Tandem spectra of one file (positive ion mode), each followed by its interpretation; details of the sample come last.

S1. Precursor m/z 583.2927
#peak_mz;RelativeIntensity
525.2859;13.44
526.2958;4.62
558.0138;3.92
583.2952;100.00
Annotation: Tentative composition C34H39N4O5+. Retention 3.4 min.
Peak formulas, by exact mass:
m/z 525.2859 C32H37N4O3+
m/z 526.2958 C32H38N4O3+•
m/z 583.2952 precursor
Possible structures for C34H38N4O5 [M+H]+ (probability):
Avenciguat, CCOc1c(C(=O)O)cnn1-c1cccc(-c2cccc(C)c2OCc2ccc3c(c2C)CCN(C2CCOCC2)C3)n1, p=0.11
not listed, p=0.89

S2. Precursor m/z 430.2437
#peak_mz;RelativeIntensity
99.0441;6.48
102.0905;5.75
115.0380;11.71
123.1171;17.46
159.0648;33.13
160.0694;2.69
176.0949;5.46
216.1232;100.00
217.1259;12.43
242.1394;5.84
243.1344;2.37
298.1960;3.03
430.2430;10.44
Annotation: Likely COC(=O)CCC(=O)OCCN1C(C)(C)CC(OC(=O)CCC(=O)OC)CC1(C)C (C21H35NO8, [M+H]+). Likely class: Carboxylic acids and derivatives. Retention 3.4 min.
Peak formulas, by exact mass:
m/z 99.0441 C5H7O2+
m/z 102.0905 C5H12NO+
m/z 115.0380 C5H7O3+ (piece *C(=O)CCC(=O)OC)
m/z 123.1171 C9H15+
m/z 159.0648 C7H11O4+ (piece *CCOC(=O)CCC(=O)OC)
m/z 216.1232 C10H18NO4+
m/z 242.1394 C12H20NO4+
m/z 430.2430 precursor
Possible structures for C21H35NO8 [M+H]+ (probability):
COC(=O)CCC(=O)OCCN1C(C)(C)CC(OC(=O)CCC(=O)OC)CC1(C)C, p=0.78
not listed, p=0.22

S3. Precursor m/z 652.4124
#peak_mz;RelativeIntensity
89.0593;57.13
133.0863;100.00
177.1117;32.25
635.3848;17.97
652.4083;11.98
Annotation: Tentatively HO-PEG14-OH, OCCOCCOCCOCCOCCOCCOCCOCCOCCOCCOCCOCCOCCOCCO (C28H58O15, [M+NH4]+). Retention 3.5 min.
Peak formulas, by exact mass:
m/z 89.0593 C4H9O2+
m/z 133.0863 C6H13O3+
m/z 177.1117 C8H17O4+
m/z 635.3848 C28H59O15+
m/z 652.4083 precursor
Possible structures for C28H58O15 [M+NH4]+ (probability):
HO-PEG14-OH, OCCOCCOCCOCCOCCOCCOCCOCCOCCOCCOCCOCCOCCOCCO, p=0.62
not listed, p=0.38

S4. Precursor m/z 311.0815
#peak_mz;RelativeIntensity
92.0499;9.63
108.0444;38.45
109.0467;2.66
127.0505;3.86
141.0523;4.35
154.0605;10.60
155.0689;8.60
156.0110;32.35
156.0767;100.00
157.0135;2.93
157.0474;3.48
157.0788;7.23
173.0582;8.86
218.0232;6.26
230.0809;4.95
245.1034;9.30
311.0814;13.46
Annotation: Likely Sulfadimethoxine, COc1cc(NS(=O)(=O)c2ccc(N)cc2)nc(OC)n1 (C12H14N4O4S, [M+H]+). Likely class: Benzene and substituted derivatives. Retention 3.9 min.
Peak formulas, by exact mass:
m/z 92.0499 C6H6N+ (piece *c1ccc(N)cc1)
m/z 108.0444 C6H6NO+
m/z 154.0605 C6H8N3O2+ (piece *Nc1cc(OC)nc(OC)n1)
m/z 156.0110 C6H6NO2S+ (piece *S(=O)(=O)c1ccc(N)cc1)
m/z 156.0767 C6H10N3O2+ (piece *Nc1cc(OC)nc(OC)n1)
m/z 218.0232 C6H8N3O4S+ (piece *S(=O)(=O)Nc1cc(OC)nc(OC)n1)
m/z 245.1034 C12H13N4O2+
m/z 311.0814 precursor
Possible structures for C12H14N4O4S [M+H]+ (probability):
Sulfadimethoxine, COc1cc(NS(=O)(=O)c2ccc(N)cc2)nc(OC)n1, p=0.79
sulphamoprine, COc1cc(OC)nc(NS(=O)(=O)c2ccc(N)cc2)n1, p=0.09
Sulfadoxine, COc1ncnc(NS(=O)(=O)c2ccc(N)cc2)c1OC, p=0.05
not listed, p=0.07

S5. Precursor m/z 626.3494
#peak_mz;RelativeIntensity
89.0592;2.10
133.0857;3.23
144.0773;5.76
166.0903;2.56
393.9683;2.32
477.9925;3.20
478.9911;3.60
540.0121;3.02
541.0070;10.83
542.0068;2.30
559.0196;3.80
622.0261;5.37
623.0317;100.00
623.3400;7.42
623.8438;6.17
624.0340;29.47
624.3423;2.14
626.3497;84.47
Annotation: Tentative composition C32H52NO11+. A better scan would help confirm this. Some main peaks are unassigned, so the spectrum may be mixed. Retention 4.1 min.

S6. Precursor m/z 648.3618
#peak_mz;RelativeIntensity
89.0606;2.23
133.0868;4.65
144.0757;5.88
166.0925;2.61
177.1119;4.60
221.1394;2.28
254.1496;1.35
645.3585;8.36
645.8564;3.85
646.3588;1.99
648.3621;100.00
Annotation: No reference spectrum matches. Formula: undetermined. By mass alone: 144.0757 C5H10N3O2+, 89.0606 C4H9O2+. Retention 4.1 min.

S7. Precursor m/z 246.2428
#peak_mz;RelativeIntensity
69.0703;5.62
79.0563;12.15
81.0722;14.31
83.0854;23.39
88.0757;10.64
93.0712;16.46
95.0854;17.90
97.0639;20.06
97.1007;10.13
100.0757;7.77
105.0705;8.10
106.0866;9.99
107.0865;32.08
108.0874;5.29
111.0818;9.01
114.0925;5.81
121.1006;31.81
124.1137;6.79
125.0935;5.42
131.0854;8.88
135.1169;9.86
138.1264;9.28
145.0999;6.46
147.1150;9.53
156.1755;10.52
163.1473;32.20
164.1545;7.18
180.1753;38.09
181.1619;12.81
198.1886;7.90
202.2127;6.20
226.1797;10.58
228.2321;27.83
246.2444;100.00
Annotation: C14H32NO2+; most likely C14H31NO2 as [M+H]+. No structure assigned. Retention 4.6 min.
Peak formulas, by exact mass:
m/z 69.0703 C5H9+
m/z 83.0854 C6H11+
m/z 88.0757 C4H10NO+
m/z 95.0854 C7H11+
m/z 97.0639 C6H9O+
m/z 97.1007 C7H13+
m/z 100.0757 C5H10NO+
m/z 106.0866 C4H12NO2+
m/z 107.0865 C8H11+
m/z 121.1006 C9H13+
m/z 135.1169 C10H15+
m/z 156.1755 C10H22N+
m/z 180.1753 C12H22N+
m/z 228.2321 C14H30NO+
m/z 246.2444 precursor

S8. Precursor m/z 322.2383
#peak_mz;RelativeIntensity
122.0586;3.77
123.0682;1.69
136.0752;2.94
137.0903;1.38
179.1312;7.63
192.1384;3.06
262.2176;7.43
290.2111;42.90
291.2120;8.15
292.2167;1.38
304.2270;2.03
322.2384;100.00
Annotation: [M+H]+ of C19H31NO3; a weak lead is methyl 12-(5-hydroxy-6-methyl-2-pyridinyl)dodecanoate, COC(=O)CCCCCCCCCCCc1ccc(O)c(C)n1 or something close to it. Retention 4.8 min.
Peak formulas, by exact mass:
m/z 122.0586 C7H8NO+
m/z 136.0752 C8H10NO+
m/z 179.1312 C11H17NO+•
m/z 192.1384 C12H18NO+
m/z 262.2176 C17H28NO+
m/z 290.2111 C18H28NO2+
m/z 304.2270 C19H30NO2+
m/z 322.2384 precursor
Possible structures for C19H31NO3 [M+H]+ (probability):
methyl 12-(5-hydroxy-6-methyl-2-pyridinyl)dodecanoate, COC(=O)CCCCCCCCCCCc1ccc(O)c(C)n1, p=0.27
not listed, p=0.73

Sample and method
Mass spectrometer: impact
Method: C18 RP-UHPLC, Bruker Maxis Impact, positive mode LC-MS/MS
Run type: blank
Keywords: GNPS, Metabolomics, mus musculus
